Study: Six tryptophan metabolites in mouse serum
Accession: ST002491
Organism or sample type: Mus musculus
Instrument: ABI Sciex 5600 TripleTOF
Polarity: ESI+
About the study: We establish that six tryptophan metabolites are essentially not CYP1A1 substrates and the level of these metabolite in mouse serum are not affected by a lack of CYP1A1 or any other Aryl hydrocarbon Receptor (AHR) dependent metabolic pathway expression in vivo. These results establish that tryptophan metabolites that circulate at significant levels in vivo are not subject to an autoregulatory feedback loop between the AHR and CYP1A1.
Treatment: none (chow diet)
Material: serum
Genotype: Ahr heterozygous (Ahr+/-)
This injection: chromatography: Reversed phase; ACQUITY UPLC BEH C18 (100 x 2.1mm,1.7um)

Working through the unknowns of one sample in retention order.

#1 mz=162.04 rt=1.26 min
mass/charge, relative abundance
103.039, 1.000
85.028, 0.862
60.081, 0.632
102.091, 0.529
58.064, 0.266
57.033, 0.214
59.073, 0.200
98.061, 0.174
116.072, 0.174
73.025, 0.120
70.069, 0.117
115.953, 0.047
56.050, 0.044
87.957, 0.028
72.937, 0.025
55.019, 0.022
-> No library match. No formula scored well. Low-mass fragments fit 103.039 C4H7O3+, 85.028 C4H5O2+, 57.033 C3H5O+. Possible markers: 85.028 (the acylcarnitine marker).

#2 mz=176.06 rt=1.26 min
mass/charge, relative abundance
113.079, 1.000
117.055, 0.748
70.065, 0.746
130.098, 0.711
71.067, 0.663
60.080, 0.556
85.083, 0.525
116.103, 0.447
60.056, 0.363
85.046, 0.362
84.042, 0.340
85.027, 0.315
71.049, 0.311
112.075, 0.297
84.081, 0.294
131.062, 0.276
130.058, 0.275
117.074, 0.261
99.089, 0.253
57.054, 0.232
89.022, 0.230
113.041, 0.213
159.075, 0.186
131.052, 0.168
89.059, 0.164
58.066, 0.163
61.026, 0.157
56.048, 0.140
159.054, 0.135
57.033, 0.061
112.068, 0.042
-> Likely inorganic or metal-containing ion. This scan alone may not settle the call.

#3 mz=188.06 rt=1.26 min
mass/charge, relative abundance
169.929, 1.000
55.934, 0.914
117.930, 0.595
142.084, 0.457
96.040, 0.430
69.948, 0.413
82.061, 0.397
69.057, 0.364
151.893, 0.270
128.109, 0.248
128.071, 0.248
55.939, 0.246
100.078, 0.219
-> Likely inorganic or metal-containing ion. This scan alone may not settle the call.

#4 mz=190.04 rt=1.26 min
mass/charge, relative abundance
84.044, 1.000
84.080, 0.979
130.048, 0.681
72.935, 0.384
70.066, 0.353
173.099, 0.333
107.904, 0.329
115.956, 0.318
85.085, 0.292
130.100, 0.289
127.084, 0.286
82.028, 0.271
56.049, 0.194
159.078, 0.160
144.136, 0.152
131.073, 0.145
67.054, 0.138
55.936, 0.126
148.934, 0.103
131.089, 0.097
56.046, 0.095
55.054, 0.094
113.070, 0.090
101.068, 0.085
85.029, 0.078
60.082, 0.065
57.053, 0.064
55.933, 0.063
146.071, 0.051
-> Likely inorganic or metal-containing ion. This scan alone may not settle the call.

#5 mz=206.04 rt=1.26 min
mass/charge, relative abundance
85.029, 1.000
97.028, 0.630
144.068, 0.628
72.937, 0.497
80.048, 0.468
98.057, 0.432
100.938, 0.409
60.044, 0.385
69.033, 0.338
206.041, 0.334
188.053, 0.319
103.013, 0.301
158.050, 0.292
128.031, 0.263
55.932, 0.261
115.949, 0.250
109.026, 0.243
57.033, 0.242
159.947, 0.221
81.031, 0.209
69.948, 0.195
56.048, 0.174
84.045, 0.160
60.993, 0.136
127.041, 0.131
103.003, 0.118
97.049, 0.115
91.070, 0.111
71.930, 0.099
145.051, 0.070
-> Likely inorganic or metal-containing ion. This scan alone may not settle the call.

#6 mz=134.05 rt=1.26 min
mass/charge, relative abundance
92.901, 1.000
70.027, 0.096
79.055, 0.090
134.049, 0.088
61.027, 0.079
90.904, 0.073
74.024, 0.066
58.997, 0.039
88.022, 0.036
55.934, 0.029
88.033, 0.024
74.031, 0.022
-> Likely inorganic or metal-containing ion. This scan alone may not settle the call.

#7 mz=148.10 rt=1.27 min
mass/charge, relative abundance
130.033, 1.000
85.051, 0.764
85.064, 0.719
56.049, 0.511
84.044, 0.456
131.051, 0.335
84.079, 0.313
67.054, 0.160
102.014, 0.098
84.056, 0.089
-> Likely inorganic or metal-containing ion. This scan alone may not settle the call.

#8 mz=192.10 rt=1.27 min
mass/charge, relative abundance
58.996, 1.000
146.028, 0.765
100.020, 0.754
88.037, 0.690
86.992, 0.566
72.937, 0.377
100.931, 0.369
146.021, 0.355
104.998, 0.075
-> Likely inorganic or metal-containing ion. This scan alone may not settle the call.

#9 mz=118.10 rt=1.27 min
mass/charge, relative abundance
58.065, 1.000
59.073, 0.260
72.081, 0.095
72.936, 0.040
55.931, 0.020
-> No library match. No formula scored well.

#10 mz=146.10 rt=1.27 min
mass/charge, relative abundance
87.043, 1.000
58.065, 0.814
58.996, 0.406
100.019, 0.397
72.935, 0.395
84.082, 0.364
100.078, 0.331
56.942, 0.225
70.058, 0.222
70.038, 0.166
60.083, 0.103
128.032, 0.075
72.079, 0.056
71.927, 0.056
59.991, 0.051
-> Likely inorganic or metal-containing ion. This scan alone may not settle the call.

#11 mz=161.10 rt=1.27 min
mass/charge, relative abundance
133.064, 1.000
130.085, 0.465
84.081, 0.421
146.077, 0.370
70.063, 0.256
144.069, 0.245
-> Likely inorganic or metal-containing ion. This scan alone may not settle the call.

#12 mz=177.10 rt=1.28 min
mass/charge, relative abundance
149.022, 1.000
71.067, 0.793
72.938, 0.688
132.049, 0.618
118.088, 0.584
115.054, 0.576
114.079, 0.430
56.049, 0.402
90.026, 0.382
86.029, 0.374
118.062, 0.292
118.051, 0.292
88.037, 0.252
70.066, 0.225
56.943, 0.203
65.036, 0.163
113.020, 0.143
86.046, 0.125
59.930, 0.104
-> Likely inorganic or metal-containing ion. This scan alone may not settle the call.

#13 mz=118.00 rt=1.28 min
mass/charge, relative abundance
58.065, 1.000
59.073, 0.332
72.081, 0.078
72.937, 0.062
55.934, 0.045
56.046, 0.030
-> Likely inorganic or metal-containing ion. This scan alone may not settle the call.

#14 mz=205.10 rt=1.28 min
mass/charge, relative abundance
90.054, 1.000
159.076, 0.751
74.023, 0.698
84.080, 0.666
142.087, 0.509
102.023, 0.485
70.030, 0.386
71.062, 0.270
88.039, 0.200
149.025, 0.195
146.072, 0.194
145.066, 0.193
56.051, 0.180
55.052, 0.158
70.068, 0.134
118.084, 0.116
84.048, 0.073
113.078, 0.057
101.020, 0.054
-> Likely inorganic or metal-containing ion. This scan alone may not settle the call. The spectrum may be mixed.

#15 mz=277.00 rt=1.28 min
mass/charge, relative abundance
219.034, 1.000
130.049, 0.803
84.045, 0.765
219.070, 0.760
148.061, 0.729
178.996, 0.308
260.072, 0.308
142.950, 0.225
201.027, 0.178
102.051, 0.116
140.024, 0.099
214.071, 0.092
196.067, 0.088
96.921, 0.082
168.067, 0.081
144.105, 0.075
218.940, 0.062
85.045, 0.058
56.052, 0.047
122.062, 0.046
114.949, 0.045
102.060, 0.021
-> Likely inorganic or metal-containing ion. This scan alone may not settle the call.

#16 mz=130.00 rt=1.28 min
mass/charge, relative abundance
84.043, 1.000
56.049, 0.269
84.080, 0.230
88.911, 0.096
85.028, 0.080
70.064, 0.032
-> Likely inorganic or metal-containing ion. This scan alone may not settle the call.
